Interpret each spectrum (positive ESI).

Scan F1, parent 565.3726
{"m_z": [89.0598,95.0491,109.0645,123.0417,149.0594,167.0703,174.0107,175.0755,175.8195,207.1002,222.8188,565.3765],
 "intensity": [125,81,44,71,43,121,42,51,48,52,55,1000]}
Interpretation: Ion formula probably C32H53O8+. This scan alone may not settle the call. Retention time: 217 s.
Annotated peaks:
  95.0491 C6H7O+
  109.0645 C7H9O+
  149.0594 C9H9O2+
  167.0703 C9H11O3+
  175.0755 C11H11O2+
  565.3765 precursor

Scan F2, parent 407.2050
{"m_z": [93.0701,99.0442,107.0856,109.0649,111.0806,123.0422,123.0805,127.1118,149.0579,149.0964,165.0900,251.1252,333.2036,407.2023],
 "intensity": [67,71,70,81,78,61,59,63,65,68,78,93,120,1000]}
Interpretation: Ion formula probably C20H32NaO7+. This scan alone may not settle the call. Retention time: 213 s.
Annotated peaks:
  93.0701 C7H9+
  99.0442 C5H7O2+
  107.0856 C8H11+
  109.0649 C7H9O+
  111.0806 C7H11O+
  123.0422 C5H8NaO2+
  123.0805 C8H11O+
  127.1118 C8H15O+
  149.0579 C7H10NaO2+
  149.0964 C10H13O+
  251.1252 C12H20NaO4+
  333.2036 C18H30NaO4+ (C2H2O3 lost)
  407.2023 precursor

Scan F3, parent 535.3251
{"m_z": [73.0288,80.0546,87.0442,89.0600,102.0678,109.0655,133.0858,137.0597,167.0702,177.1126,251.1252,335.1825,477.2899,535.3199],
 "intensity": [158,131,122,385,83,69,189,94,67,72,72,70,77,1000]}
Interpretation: By mass alone: 133.0858 C6H13O3+, 89.0600 C4H9O2+, 87.0442 C4H7O2+, 73.0288 C3H5O2+. Possible markers: 133.0858 (polyethylene glycol unit), 89.0600 (polyethylene glycol unit). Formula: undetermined. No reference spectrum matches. Retention time: 214 s.

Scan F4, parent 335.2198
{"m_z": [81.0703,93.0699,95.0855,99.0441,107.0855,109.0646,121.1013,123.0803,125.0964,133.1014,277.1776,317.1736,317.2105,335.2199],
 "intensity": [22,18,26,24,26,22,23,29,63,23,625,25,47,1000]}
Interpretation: Ion C18H32NaO4+, likely [M+Na]+ of C18H32O4; structure open. This scan alone may not settle the call. Retention time: 216 s.
Annotated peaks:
  95.0855 C7H11+
  107.0855 C8H11+
  123.0803 C8H11O+
  125.0964 C8H13O+
  277.1776 C15H26NaO3+ (C3H6O lost)
  335.2199 precursor

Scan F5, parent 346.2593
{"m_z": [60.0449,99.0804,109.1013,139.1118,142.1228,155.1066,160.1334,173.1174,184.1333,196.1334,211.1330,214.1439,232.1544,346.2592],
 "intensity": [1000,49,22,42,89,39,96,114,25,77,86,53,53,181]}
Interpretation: Ion formula probably C18H36NO5+. This scan alone may not settle the call. Retention time: 200 s.
Annotated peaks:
  99.0804 C6H11O+
  139.1118 C9H15O+
  160.1334 C8H18NO2+
  173.1174 C9H17O3+
  214.1439 C11H20NO3+
  232.1544 C11H22NO4+
  346.2592 precursor

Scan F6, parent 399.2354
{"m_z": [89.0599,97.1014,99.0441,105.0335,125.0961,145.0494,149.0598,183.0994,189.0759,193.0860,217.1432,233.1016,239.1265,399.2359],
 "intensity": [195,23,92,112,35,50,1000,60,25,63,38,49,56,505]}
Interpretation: Ion C19H36NaO7+, likely [M+Na]+ of C19H36O7; structure open. This scan alone may not settle the call. Retention time: 219 s.
Annotated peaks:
  89.0599 C4H9O2+
  99.0441 C5H7O2+
  105.0335 C7H5O+
  145.0494 C6H9O4+
  149.0598 C9H9O2+
  183.0994 C8H16NaO3+
  193.0860 C11H13O3+
  233.1016 C10H17O6+
  239.1265 C11H20NaO4+
  399.2359 precursor

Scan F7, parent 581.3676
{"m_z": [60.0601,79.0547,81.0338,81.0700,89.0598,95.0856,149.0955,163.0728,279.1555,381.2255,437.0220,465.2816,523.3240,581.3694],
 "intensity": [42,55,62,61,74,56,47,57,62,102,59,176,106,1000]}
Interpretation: By mass alone: 95.0856 C7H11+, 89.0598 C4H9O2+, 81.0700 C6H9+, 81.0338 C5H5O+, 79.0547 C6H7+. Possible markers: 89.0598 (polyethylene glycol unit). Formula: undetermined. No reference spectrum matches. Retention time: 219 s.

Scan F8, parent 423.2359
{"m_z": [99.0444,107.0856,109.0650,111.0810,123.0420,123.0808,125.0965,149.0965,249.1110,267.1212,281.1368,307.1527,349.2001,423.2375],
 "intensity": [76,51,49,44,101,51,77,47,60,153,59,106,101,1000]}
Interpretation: Ion formula probably C21H36NaO7+. This scan alone may not settle the call. Retention time: 208 s.
Annotated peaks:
  99.0444 C5H7O2+
  107.0856 C8H11+
  109.0650 C7H9O+
  111.0810 C7H11O+
  123.0420 C5H8NaO2+
  123.0808 C8H11O+
  125.0965 C8H13O+
  149.0965 C10H13O+
  267.1212 C12H20NaO5+
  281.1368 C13H22NaO5+
  307.1527 C15H24NaO5+
  349.2001 C20H29O5+ (CH7NaO2 lost)
  423.2375 precursor

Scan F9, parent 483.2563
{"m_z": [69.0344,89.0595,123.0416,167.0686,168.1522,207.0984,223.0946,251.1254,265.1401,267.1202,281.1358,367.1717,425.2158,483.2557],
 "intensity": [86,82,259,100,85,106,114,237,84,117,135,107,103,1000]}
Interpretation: Ion formula probably C23H40NaO9+. Another ion of the same compound would help confirm this. Retention time: 193 s.
Annotated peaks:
  69.0344 C4H5O+
  89.0595 C4H9O2+
  123.0416 C5H8NaO2+
  167.0686 C7H12NaO3+
  207.0984 C10H16NaO3+
  223.0946 C10H16NaO4+
  251.1254 C12H20NaO4+
  267.1202 C12H20NaO5+
  281.1358 C13H22NaO5+
  425.2158 C20H34NaO8+ (C3H6O lost)
  483.2557 precursor

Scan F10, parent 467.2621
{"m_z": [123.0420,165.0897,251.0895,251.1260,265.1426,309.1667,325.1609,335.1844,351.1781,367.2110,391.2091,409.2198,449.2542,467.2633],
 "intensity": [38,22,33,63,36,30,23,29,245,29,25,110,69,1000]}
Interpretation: Ion formula probably C23H40NaO8+. This scan alone may not settle the call. Retention time: 195 s.
Annotated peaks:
  123.0420 C5H8NaO2+
  165.0897 C8H14NaO2+
  251.0895 C11H16NaO5+
  251.1260 C12H20NaO4+
  309.1667 C15H26NaO5+
  351.1781 C17H28NaO6+
  367.2110 C20H31O6+
  391.2091 C20H32NaO6+ (C3H8O2 lost)
  409.2198 C20H34NaO7+ (C3H6O lost)
  467.2633 precursor

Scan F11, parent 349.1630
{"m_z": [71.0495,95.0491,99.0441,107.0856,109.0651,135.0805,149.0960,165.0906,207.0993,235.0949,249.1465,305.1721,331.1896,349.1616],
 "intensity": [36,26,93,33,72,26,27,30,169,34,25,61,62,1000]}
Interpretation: By mass alone: 149.0960 C10H13O+, 135.0805 C9H11O+, 109.0651 C7H9O+, 107.0856 C8H11+, 99.0441 C5H7O2+, 95.0491 C6H7O+, 71.0495 C4H7O+. Formula: undetermined. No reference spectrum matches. Retention time: 204 s.

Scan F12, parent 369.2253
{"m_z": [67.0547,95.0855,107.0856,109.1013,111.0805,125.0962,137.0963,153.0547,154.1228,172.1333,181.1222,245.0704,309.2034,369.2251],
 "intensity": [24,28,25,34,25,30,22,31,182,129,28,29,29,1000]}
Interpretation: Ion formula probably C18H34NaO6+. The call may need more than this one scan. Retention time: 201 s.
Annotated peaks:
  67.0547 C5H7+
  95.0855 C7H11+
  107.0856 C8H11+
  109.1013 C8H13+
  111.0805 C7H11O+
  125.0962 C8H13O+
  137.0963 C9H13O+
  153.0547 C8H9O3+
  181.1222 C11H17O2+
  309.2034 C16H30NaO4+ (C2H4O2 lost)
  369.2251 precursor

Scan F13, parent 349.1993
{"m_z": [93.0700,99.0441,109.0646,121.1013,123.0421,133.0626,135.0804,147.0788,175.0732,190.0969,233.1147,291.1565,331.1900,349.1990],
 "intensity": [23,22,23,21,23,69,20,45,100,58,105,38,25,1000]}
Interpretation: Ion formula probably C18H30NaO5+. Retention time: 219 s.
Annotated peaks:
  93.0700 C7H9+
  99.0441 C5H7O2+
  109.0646 C7H9O+
  121.1013 C9H13+
  123.0421 C5H8NaO2+
  133.0626 C7H10NaO+
  135.0804 C9H11O+
  147.0788 C8H12NaO+
  175.0732 C9H12NaO2+
  233.1147 C12H18NaO3+
  291.1565 C15H24NaO4+ (C3H6O lost)
  349.1990 precursor

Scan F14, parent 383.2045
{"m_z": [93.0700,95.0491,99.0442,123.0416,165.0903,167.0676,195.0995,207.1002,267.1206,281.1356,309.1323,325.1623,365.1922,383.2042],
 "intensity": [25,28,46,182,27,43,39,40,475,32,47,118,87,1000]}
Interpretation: Ion C18H32NaO7+, likely [M+Na]+ of C18H32O7; structure open. Retention time: 194 s.
Annotated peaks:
  93.0700 C7H9+
  95.0491 C6H7O+
  99.0442 C5H7O2+
  123.0416 C5H8NaO2+
  165.0903 C10H13O2+
  167.0676 C7H12NaO3+
  195.0995 C9H16NaO3+
  207.1002 C10H16NaO3+
  267.1206 C12H20NaO5+
  281.1356 C13H22NaO5+
  325.1623 C15H26NaO6+ (C3H6O lost)
  383.2042 precursor

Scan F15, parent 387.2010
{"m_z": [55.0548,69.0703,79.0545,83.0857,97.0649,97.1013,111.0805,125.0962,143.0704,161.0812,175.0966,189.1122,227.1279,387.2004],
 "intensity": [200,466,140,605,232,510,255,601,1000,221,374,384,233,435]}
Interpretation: Ion C19H31O8+, likely [M+H]+ of C19H30O8; structure open. Retention time: 216 s.
Annotated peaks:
  55.0548 C4H7+
  69.0703 C5H9+
  79.0545 C6H7+
  83.0857 C6H11+
  97.0649 C6H9O+
  97.1013 C7H13+
  111.0805 C7H11O+
  125.0962 C8H13O+
  143.0704 C7H11O3+
  161.0812 C7H13O4+
  175.0966 C8H15O4+
  189.1122 C9H17O4+
  227.1279 C12H19O4+
  387.2004 precursor

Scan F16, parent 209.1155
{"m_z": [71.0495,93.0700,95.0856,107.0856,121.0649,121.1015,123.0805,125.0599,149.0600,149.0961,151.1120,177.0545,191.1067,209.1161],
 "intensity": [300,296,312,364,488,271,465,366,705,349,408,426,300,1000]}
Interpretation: Ion formula probably C10H18NaO3+. The call may need more than this one scan. Retention time: 199 s.
Annotated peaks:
  71.0495 C4H7O+
  93.0700 C7H9+
  95.0856 C7H11+
  107.0856 C8H11+
  121.0649 C8H9O+ (C2H9NaO2 lost)
  121.1015 C9H13+ (CH5NaO3 lost)
  123.0805 C8H11O+ (C2H7NaO2 lost)
  125.0599 C7H9O2+ (C3H9NaO lost)
  149.0961 C10H13O+ (H5NaO2 lost)
  151.1120 C10H15O+ (H3NaO2 lost)
  209.1161 precursor

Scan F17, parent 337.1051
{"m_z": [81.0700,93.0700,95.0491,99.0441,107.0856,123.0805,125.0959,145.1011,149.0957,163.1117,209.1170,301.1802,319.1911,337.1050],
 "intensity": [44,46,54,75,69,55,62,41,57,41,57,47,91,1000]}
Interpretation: Ion formula probably C15H22KO6+. Retention time: 218 s.
Annotated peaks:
  81.0700 C6H9+
  93.0700 C7H9+
  95.0491 C6H7O+
  99.0441 C5H7O2+
  107.0856 C8H11+
  123.0805 C8H11O+
  125.0959 C8H13O+
  145.1011 C11H13+
  149.0957 C10H13O+
  163.1117 C11H15O+
  209.1170 C12H17O3+
  337.1050 precursor

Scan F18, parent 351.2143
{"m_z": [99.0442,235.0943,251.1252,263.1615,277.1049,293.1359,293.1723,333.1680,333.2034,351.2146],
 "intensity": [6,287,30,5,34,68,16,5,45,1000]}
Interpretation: Ion C18H32NaO5+, likely [M+Na]+ of C18H32O5; structure open. Retention time: 192 s.
Annotated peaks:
  235.0943 C11H16NaO4+
  251.1252 C12H20NaO4+
  293.1359 C14H22NaO5+ (C4H10 lost)
  293.1723 C15H26NaO4+ (C3H6O lost)
  333.2034 C18H30NaO4+ (H2O lost)
  351.2146 precursor

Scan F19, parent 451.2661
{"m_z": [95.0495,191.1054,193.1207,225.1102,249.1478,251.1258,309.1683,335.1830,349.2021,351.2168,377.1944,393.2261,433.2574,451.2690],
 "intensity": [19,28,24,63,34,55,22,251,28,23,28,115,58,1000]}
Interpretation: Ion formula probably C23H40NaO7+. This scan alone may not settle the call. Retention time: 220 s.
Annotated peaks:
  95.0495 C6H7O+
  191.1054 C10H16NaO2+
  193.1207 C10H18NaO2+
  225.1102 C10H18NaO4+
  249.1478 C15H21O3+
  251.1258 C12H20NaO4+
  309.1683 C15H26NaO5+
  335.1830 C17H28NaO5+
  349.2021 C20H29O5+
  351.2168 C20H31O5+
  377.1944 C19H30NaO6+ (C4H10O lost)
  393.2261 C20H34NaO6+ (C3H6O lost)
  433.2574 C23H38NaO6+ (H2O lost)
  451.2690 precursor

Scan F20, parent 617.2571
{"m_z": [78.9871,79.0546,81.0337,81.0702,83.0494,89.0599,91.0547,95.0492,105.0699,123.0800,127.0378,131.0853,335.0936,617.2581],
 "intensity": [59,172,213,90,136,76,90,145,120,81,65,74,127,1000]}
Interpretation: Ion formula probably C30H42NaO12+. This scan alone may not settle the call. Retention time: 202 s.
Annotated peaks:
  79.0546 C6H7+
  81.0337 C5H5O+
  81.0702 C6H9+
  83.0494 C5H7O+
  89.0599 C4H9O2+
  91.0547 C7H7+
  95.0492 C6H7O+
  105.0699 C8H9+
  123.0800 C8H11O+
  131.0853 C10H11+
  617.2581 precursor

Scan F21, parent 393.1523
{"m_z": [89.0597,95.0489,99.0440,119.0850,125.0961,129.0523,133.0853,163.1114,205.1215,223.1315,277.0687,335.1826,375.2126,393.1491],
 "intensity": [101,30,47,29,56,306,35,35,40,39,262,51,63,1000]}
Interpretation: By mass alone: 163.1114 C11H15O+, 125.0961 C8H13O+, 99.0440 C5H7O2+, 95.0489 C6H7O+, 89.0597 C4H9O2+. Possible markers: 89.0597 (polyethylene glycol unit). Formula: undetermined. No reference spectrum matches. Retention time: 196 s.

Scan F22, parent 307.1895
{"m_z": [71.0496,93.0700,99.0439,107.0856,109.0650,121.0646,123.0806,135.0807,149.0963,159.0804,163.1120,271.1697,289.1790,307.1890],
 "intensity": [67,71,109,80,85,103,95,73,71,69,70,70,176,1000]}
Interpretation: The ion is C18H27O4+. Retention time: 197 s.
Annotated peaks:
  71.0496 C4H7O+
  93.0700 C7H9+
  99.0439 C5H7O2+
  107.0856 C8H11+
  109.0650 C7H9O+
  121.0646 C8H9O+
  123.0806 C8H11O+
  135.0807 C9H11O+
  149.0963 C10H13O+
  159.0804 C11H11O+
  163.1120 C11H15O+
  271.1697 C18H23O2+ (2 H2O lost)
  307.1890 precursor

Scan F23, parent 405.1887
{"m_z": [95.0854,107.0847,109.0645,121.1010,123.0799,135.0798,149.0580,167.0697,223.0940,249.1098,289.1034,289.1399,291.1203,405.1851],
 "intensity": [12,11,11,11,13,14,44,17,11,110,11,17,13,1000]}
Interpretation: By mass alone: 121.1010 C9H13+, 109.0645 C7H9O+, 95.0854 C7H11+. Formula: undetermined. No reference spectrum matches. Retention time: 217 s.

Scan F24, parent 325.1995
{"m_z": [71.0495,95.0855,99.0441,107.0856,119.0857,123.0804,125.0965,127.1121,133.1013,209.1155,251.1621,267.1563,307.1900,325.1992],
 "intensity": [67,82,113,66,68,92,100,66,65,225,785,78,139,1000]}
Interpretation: Neutral losses: H2O to 307.1900. By mass alone: 133.1013 C10H13+, 127.1121 C8H15O+, 125.0965 C8H13O+, 123.0804 C8H11O+, 119.0857 C9H11+, 107.0856 C8H11+, 99.0441 C5H7O2+, 95.0855 C7H11+, 71.0495 C4H7O+. Ranked ion formulas (unconfirmed): C16H30NaO5+ (94% of fragment height). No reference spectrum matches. Retention time: 197 s.

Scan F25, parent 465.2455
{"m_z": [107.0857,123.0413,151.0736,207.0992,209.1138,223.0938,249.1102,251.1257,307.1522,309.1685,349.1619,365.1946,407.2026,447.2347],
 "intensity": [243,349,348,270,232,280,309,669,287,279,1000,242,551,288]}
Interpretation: Neutral losses: H2O to 447.2347. By mass alone: 107.0857 C8H11+. Formula: undetermined. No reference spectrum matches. Retention time: 211 s.

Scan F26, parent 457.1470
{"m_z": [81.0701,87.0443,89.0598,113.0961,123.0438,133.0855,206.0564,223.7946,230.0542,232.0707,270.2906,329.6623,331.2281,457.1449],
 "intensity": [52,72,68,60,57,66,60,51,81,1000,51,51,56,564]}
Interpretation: Ion C22H26NaO9+, likely [M+Na]+ of C22H26O9; structure open. Retention time: 191 s.
Candidates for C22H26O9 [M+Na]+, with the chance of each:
  COc1cc(C(=O)C(CO)Oc2c(OC)cc(C=CCO)cc2OC)cc(OC)c1O (in silico) 12%
  COc1cc(C(O)C(CO)Oc2c(OC)cc(C=CCO)cc2OC)cc2c1OCO2 (in silico) 5%
  something else 83%
Annotated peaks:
  81.0701 C6H9+
  87.0443 C4H7O2+
  89.0598 C4H9O2+
  113.0961 C7H13O+
  123.0438 C7H7O2+
  133.0855 C6H13O3+
  232.0707 C11H13NaO4+•
  457.1449 precursor

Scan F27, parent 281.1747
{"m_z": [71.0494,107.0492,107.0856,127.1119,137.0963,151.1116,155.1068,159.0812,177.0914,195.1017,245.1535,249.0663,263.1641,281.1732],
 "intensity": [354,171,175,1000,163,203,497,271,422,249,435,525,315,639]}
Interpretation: Neutral losses: H2O to 263.1641, 2 H2O to 245.1535. By mass alone: 155.1068 C9H15O2+, 151.1116 C10H15O+, 137.0963 C9H13O+, 127.1119 C8H15O+, 107.0856 C8H11+, 107.0492 C7H7O+, 71.0494 C4H7O+. Formula: undetermined. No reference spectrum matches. Retention time: 212 s.

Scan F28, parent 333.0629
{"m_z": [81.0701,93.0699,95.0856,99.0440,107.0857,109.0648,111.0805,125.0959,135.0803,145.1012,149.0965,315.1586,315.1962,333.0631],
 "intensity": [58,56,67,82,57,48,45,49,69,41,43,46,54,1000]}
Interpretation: Likely Sulfadimethoxine, COc1cc(NS(=O)(=O)c2ccc(N)cc2)nc(OC)n1 (C12H14N4O4S, [M+Na]+). Another ion of the same compound would help confirm this. Retention time: 195 s.
Annotated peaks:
  81.0701 C6H9+
  93.0699 C7H9+
  95.0856 C7H11+
  99.0440 C5H7O2+
  107.0857 C8H11+
  109.0648 C7H9O+
  111.0805 C7H11O+
  125.0959 C8H13O+
  135.0803 C9H11O+
  149.0965 C10H13O+
  333.0631 precursor

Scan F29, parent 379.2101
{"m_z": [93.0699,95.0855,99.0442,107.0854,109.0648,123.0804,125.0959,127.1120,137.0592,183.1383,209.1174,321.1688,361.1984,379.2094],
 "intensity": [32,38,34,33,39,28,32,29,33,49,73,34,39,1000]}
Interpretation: Ion formula probably C19H32NaO6+. Another ion of the same compound would help confirm this. Retention time: 209 s.
Annotated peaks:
  93.0699 C7H9+
  95.0855 C7H11+
  99.0442 C5H7O2+
  107.0854 C8H11+
  109.0648 C7H9O+
  123.0804 C8H11O+
  125.0959 C8H13O+
  127.1120 C8H15O+
  137.0592 C8H9O2+
  183.1383 C11H19O2+
  209.1174 C12H17O3+
  361.1984 C19H30NaO5+ (H2O lost)
  379.2094 precursor

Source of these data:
Species: Homo sapiens
Acquired on: Q Exactive
This injection: method: C18 reverse phase, positive ESI, Q Exactive; treatment: bacteriophage therapy with antibiotics; clinical group: Staphylococcus aureus device infection; material: skin swab; extract: ethanol-water (1:1); time: day 1
Project: Bacteriophage
